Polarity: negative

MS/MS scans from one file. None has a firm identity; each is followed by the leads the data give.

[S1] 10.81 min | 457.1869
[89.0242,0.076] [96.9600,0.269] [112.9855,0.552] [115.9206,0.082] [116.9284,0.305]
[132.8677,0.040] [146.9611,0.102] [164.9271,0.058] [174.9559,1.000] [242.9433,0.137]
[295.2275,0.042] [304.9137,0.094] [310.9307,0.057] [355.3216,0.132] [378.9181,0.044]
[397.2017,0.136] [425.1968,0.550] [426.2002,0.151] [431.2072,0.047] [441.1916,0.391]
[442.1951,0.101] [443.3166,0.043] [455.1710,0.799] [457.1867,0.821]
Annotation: The ion is C25H29O8-. A better scan would help confirm this.

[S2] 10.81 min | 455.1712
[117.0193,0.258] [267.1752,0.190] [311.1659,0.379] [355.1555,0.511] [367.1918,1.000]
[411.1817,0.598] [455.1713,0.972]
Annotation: [M-H]- of C25H28O8; best candidate, uncertain: Dehydroaustinol, C=C1C2(C=CC(=O)OC2(C)C)CCC2(C)C13OC14C(=O)OC(C)(C(=C)C12C(=O)OC4C)C3O. Likely class: Furopyrans. Confidence 0.57.
Ranked candidates for C25H28O8 [M-H]-: 0.57 Dehydroaustinol, C=C1C2(C=CC(=O)OC2(C)C)CCC2(C)C13OC14C(=O)OC(C)(C(=C)C12C(=O)OC4C)C3O | 0.10 Brasilianoid I, C=C1C2(C)OC(=O)C3(O)C(C)OC(=O)C13C1(C)CCC3(C=CC(=O)OC3(C)C)C(C)=C1C2=O | 0.33 none of these
Annotated peaks: 117.0193: C4H5O4- | 267.1752: C19H23O- | 311.1659: C20H23O3- | 355.1555: C21H23O5- | 367.1918: C23H27O4- (C2O4 lost) | 411.1817: C24H27O6- (CO2 lost) | 455.1713: precursor

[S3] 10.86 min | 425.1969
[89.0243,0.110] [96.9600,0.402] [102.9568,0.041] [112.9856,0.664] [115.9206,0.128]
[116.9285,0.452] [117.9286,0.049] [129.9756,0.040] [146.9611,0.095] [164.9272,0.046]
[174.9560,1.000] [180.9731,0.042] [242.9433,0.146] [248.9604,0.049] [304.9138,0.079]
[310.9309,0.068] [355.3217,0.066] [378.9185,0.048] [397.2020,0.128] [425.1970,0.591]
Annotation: The ion is C25H29O6-. A better scan would help confirm this. Some main peaks are unassigned, so the spectrum may be mixed.

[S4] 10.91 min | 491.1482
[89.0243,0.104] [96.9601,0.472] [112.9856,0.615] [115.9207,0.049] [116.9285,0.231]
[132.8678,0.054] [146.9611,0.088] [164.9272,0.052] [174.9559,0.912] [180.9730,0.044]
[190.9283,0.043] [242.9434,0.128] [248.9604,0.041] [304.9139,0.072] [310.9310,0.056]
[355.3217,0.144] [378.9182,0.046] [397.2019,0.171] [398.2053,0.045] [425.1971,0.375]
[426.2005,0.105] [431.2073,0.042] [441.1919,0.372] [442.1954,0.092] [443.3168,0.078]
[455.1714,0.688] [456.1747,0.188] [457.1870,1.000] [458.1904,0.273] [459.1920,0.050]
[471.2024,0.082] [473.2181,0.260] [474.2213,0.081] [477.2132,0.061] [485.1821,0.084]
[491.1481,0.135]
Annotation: Tentative composition C25H28ClO8-. This ion alone may not settle the call. Some main peaks are unassigned, so the spectrum may be mixed.

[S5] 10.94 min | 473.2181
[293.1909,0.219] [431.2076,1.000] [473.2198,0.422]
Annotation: The ion is C26H33O8-. Confidence 0.99.
Annotated peaks: 293.1909: C21H25O- | 431.2076: C24H31O7- (C2H2O lost) | 473.2198: precursor

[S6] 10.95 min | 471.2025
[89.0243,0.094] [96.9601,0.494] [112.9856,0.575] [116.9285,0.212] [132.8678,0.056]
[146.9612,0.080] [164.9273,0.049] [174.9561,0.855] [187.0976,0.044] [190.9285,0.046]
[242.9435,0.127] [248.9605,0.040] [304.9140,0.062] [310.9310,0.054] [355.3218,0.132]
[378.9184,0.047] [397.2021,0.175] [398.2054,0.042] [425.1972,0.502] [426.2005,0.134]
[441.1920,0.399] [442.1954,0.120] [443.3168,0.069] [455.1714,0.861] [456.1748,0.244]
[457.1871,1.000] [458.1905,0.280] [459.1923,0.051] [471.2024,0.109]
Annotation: Tentative composition C26H31O8-.

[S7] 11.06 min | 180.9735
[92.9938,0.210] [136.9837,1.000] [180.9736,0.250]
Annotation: Reads as inorganic or metal-containing ion. Confidence 0.80.
